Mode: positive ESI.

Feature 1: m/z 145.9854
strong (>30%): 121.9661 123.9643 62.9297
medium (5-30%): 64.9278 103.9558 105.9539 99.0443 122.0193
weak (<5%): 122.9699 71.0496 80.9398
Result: Likely inorganic or metal-containing ion. Retention time: 6.4 min.

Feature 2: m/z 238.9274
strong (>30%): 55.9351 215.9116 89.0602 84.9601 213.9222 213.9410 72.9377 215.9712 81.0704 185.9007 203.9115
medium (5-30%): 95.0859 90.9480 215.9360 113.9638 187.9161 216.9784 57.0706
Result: Likely inorganic or metal-containing ion. Retention time: 6.4 min.

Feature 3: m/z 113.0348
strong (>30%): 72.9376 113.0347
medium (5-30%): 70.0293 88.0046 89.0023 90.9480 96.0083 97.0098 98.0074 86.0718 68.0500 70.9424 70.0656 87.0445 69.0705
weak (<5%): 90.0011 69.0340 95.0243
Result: Ion formula C4H5N2O2+; adduct and structure open. Much of the strong signal is not assigned to this ion. Retention time: 6.5 min.

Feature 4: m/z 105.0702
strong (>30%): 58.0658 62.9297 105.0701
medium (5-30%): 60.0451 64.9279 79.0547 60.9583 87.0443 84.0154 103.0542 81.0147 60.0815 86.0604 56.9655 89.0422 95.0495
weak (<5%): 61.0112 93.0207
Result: Best ion formula, uncertain: C8H9+. This spectrum alone may not be enough to confirm it. Much of the strong signal is not assigned to this ion. Retention time: 6.4 min.

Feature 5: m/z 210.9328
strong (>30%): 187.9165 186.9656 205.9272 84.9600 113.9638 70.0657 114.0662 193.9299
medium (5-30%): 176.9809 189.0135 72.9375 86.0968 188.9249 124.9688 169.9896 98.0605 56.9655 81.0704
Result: Probably not a sample metabolite as such: iron adduct ion, FeC7H2NO2Na+. Retention time: 6.4 min.

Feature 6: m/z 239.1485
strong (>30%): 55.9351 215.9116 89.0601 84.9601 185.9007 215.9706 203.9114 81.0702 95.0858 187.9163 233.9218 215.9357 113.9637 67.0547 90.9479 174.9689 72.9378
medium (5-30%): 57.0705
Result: Best ion formula, uncertain: C10H23O6+. A better scan would help confirm this. Much of the strong signal is not assigned to this ion. Retention time: 6.4 min.

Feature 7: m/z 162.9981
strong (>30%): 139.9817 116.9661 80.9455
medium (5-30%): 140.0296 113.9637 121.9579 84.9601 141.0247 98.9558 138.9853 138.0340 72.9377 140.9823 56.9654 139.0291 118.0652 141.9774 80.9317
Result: Likely inorganic or metal-containing ion. Retention time: 6.4 min.

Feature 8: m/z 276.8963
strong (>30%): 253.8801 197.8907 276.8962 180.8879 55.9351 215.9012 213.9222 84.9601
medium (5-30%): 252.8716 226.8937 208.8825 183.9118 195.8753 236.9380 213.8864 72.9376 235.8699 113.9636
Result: Likely inorganic or metal-containing ion. Retention time: 6.4 min.

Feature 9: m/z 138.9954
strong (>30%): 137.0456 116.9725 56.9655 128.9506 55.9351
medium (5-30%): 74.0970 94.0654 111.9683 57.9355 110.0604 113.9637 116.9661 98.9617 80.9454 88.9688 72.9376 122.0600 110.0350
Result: Likely inorganic or metal-containing ion. Retention time: 6.4 min.

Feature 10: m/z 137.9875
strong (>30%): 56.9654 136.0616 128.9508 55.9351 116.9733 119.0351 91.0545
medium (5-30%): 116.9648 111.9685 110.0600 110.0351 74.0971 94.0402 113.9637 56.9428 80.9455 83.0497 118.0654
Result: Likely inorganic or metal-containing ion. Retention time: 6.5 min.

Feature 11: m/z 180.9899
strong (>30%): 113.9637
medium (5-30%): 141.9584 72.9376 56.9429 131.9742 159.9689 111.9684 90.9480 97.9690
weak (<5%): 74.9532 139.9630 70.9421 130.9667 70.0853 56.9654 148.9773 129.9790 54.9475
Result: Likely inorganic or metal-containing ion. Retention time: 6.5 min.

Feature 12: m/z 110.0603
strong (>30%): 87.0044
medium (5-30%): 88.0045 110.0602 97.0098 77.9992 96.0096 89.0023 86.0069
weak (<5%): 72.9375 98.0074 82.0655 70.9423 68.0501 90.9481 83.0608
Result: Ion formula C6H8NO+; adduct and structure open. A better scan would help confirm this. Much of the strong signal is not assigned to this ion. Retention time: 6.5 min.

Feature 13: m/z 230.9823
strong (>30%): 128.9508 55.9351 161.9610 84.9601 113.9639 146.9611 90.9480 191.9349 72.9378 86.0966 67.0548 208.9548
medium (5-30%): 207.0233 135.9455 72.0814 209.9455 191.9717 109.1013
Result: Probably not a sample metabolite as such: iron adduct ion, FeC6H9NO5+. Retention time: 6.4 min.

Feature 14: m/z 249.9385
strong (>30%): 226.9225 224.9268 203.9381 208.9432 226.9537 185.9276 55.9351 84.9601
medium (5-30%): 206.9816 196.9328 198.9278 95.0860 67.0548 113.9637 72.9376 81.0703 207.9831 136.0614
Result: Likely inorganic or metal-containing ion. Retention time: 6.4 min.

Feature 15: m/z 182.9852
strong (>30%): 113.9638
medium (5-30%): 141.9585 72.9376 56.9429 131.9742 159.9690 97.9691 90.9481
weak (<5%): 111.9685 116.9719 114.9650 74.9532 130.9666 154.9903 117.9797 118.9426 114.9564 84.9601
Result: Likely inorganic or metal-containing ion. Retention time: 6.4 min.

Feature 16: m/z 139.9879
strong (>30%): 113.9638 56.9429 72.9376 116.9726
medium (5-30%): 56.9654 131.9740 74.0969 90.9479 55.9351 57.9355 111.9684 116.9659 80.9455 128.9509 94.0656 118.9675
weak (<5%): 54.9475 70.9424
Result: Likely inorganic or metal-containing ion. Retention time: 6.4 min.

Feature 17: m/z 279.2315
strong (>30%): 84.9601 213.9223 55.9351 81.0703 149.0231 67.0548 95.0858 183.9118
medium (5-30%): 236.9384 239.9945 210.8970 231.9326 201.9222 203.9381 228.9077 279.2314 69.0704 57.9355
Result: Best ion formula, uncertain: C18H31O2+. Much of the strong signal is not assigned to this ion. Retention time: 6.4 min.

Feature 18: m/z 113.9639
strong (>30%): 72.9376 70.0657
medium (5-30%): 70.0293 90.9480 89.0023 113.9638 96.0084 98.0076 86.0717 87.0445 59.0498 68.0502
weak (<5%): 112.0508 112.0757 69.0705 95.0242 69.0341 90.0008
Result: Probably not a sample metabolite as such: iron adduct ion, FeC2H4NO+. A better scan would help confirm this. Retention time: 6.5 min.

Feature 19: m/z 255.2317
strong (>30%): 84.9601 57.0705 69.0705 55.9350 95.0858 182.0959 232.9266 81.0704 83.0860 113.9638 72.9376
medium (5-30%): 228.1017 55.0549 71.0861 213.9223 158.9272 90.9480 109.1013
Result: Low-mass fragments fit 109.1013 C8H13+, 95.0858 C7H11+, 83.0860 C6H11+, 81.0704 C6H9+, 71.0861 C5H11+, 69.0705 C5H9+, 57.0705 C4H9+, 55.0549 C4H7+. Retention time: 6.4 min.

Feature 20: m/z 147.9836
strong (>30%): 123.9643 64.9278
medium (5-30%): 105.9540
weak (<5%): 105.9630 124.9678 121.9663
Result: Likely inorganic or metal-containing ion. Retention time: 6.4 min.

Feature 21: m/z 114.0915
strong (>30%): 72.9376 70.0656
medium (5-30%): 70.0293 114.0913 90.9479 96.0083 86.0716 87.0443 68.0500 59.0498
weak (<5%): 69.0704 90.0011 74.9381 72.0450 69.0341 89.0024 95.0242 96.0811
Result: Likely formula C6H11NO ([M+H]+, ion C6H12NO+). Retention time: 6.5 min.

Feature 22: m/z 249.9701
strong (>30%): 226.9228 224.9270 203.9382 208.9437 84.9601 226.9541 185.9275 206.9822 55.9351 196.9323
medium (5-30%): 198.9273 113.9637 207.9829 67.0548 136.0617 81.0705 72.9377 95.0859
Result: Likely inorganic or metal-containing ion. Retention time: 6.5 min.

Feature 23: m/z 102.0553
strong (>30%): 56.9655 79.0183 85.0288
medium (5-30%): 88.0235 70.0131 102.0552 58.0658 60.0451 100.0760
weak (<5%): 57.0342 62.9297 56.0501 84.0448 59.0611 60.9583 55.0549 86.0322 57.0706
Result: Best ion formula, uncertain: C4H8NO2+. Much of the strong signal is not assigned to this ion. Retention time: 6.4 min.

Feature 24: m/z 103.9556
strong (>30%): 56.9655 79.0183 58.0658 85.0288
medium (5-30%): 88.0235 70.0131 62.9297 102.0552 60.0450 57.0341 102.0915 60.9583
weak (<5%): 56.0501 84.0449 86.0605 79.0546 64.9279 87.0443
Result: No annotation. Retention time: 6.4 min.

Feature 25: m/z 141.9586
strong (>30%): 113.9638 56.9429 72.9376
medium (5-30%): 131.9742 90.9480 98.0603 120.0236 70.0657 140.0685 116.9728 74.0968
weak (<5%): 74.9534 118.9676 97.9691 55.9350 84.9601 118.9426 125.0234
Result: Probably not a sample metabolite as such: iron adduct ion, FeC3H4NO2+. Retention time: 6.5 min.

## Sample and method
Source: Mus musculus
Acquired on: Q Exactive Plus
Study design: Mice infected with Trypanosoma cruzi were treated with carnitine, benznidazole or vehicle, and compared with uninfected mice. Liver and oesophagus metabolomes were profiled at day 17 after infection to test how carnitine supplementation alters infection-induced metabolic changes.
Sample metadata: method: C8 column, positive mode, Q Exactive Plus; strain: C3H/HeJ; material: oesophagus; treatment: infected, carnitine; health: acute Chagas disease; time: 17 days after infection
Title: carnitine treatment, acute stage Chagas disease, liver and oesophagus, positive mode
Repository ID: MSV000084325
